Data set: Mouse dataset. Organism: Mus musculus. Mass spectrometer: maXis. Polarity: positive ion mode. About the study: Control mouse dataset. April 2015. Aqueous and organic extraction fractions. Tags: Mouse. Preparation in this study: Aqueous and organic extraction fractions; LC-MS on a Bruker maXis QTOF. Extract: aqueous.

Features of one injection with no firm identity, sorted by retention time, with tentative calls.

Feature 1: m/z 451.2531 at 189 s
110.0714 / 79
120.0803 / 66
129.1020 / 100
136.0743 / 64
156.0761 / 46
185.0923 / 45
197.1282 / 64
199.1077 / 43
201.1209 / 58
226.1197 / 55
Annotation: Ion formula probably C20H36N4NaO6+. This ion alone may not settle the call. Confidence 0.66.
Peaks: 201.1209 C7H18N2NaO3+; 156.0761 C6H10N3O2+; 110.0714 C5H8N3+

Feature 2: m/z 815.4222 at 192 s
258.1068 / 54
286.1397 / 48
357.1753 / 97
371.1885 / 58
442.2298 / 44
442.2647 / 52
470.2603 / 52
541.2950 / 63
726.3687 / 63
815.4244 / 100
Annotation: Ion formula probably C34H59N10O13+. Confidence 0.69.
Peaks: 815.4244 C34H59N10O13+ precursor; 726.3687 C32H52N7O12+ (loss of C2H7N3O)

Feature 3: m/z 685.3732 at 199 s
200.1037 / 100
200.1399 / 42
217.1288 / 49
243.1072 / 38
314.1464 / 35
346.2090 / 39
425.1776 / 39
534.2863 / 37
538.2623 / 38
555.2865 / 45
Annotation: Not annotated.

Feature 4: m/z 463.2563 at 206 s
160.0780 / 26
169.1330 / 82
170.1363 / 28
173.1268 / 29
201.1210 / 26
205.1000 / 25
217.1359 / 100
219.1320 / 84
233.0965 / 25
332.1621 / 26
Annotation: Ion formula probably C20H39N4O6S+. Confidence 0.69.
Peaks: 332.1621 C14H26N3O4S+; 219.1320 C9H19N2O4+; 217.1359 C10H21N2OS+; 173.1268 C8H17N2O2+; 169.1330 C9H17N2O+; 160.0780 C7H14NOS+
Structure candidates for C20H38N4O6S [M+H]+, most likely first: 8% CCC(C)C(N)C(=O)NC(CCSC)C(=O)NC(C(=O)NC(C(=O)O)C(C)C)C(C)O (in silico); 5% CSCCC(NC(=O)C(N)CC(C)C)C(=O)NC(C(=O)NC(C(=O)O)C(C)C)C(C)O (in silico); 87% other

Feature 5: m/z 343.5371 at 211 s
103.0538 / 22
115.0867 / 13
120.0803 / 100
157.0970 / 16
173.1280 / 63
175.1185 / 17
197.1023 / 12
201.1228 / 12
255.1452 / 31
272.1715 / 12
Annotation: By mass alone: 115.0867 C5H11N2O+, 103.0538 C8H7+.

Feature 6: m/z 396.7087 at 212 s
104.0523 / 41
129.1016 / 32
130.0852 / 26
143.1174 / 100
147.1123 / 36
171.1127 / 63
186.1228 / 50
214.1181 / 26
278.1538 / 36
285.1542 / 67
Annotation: Not annotated.

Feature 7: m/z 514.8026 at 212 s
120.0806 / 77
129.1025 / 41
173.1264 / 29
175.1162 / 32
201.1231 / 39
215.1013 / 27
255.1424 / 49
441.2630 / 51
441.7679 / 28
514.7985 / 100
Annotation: No annotation.

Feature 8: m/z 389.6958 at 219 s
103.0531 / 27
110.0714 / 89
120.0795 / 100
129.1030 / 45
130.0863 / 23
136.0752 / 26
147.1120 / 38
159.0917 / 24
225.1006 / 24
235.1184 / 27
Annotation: By mass alone: 147.1120 C6H15N2O2+.

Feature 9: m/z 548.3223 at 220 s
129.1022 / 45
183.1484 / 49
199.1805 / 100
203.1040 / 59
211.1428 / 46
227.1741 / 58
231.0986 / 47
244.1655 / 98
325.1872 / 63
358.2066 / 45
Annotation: No confident match or formula.

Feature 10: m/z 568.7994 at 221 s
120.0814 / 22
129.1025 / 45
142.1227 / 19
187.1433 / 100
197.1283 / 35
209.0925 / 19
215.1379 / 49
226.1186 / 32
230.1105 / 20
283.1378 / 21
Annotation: Unassigned.

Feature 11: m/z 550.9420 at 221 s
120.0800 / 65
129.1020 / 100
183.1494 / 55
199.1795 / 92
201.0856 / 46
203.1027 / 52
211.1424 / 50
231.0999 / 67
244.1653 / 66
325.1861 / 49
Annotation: No annotation.

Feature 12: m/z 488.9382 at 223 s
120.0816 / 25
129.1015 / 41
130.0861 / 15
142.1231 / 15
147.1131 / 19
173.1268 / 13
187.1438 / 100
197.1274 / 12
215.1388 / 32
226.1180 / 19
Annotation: By mass alone: 142.1231 C8H16NO+.

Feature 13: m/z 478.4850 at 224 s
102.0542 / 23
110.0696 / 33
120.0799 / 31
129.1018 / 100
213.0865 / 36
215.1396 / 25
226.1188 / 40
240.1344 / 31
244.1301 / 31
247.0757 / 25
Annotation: By mass alone: 102.0542 C4H8NO2+.

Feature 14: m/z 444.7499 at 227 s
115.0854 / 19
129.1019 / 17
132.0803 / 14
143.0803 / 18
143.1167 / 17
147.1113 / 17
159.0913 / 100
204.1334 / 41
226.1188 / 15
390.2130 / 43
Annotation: By mass alone: 147.1113 C6H15N2O2+, 132.0803 C9H10N+, 115.0854 C5H11N2O+.

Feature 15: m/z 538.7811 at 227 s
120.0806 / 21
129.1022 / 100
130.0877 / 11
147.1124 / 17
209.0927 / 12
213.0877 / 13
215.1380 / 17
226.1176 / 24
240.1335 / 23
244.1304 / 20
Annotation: Unassigned.
